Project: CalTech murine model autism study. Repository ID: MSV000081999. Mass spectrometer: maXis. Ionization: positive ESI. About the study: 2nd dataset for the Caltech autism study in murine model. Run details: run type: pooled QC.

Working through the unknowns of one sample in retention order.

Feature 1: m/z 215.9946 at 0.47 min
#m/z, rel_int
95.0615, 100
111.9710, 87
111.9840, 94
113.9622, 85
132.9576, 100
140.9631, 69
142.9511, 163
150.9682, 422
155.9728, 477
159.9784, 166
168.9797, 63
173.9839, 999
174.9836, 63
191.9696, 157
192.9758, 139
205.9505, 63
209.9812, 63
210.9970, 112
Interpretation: Likely inorganic or metal-containing ion. Confidence 0.80.

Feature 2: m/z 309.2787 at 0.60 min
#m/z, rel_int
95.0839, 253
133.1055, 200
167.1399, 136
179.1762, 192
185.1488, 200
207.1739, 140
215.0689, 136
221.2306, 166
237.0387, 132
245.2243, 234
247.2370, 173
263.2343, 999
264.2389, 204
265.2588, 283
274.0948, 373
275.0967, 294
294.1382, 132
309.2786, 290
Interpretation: Fragments: 245.2243 C18H29+, 207.1739 C14H23O+. Tentative composition C20H37O2+. Much of the strong signal is not assigned to this ion.

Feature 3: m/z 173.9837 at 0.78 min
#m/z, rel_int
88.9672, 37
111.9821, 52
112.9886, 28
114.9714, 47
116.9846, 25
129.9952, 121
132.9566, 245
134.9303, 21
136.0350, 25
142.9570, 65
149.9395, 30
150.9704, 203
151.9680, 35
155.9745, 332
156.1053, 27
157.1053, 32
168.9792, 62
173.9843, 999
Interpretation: Likely inorganic or metal-containing ion. Confidence 0.80.

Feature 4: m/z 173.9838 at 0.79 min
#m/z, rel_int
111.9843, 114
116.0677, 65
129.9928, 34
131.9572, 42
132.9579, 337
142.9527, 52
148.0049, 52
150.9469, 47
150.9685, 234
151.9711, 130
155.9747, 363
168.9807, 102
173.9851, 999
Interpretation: Likely inorganic or metal-containing ion. Confidence 0.80.

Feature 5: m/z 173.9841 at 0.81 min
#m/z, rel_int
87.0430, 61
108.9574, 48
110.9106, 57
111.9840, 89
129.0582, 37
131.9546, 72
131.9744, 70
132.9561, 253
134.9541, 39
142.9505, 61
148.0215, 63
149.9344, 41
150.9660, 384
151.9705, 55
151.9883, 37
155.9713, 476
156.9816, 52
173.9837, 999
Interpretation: Likely inorganic or metal-containing ion. Confidence 0.80.

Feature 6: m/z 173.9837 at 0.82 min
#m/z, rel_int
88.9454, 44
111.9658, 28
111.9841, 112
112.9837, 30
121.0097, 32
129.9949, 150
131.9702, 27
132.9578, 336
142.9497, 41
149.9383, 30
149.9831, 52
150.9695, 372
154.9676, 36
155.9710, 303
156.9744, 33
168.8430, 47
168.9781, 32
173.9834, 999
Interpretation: Likely inorganic or metal-containing ion. Confidence 0.80.

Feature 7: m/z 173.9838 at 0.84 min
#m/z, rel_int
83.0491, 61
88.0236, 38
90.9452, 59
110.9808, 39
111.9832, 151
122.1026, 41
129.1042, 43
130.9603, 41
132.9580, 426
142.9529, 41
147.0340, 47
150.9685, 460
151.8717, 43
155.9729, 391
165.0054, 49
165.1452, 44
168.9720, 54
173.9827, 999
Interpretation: Likely inorganic or metal-containing ion. Confidence 0.80.

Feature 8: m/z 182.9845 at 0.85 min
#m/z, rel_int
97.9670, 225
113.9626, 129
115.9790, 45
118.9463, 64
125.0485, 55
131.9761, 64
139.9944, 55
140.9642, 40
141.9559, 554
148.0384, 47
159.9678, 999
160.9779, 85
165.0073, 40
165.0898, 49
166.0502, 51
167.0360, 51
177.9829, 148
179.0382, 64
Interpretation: Likely inorganic or metal-containing ion. Confidence 0.80.
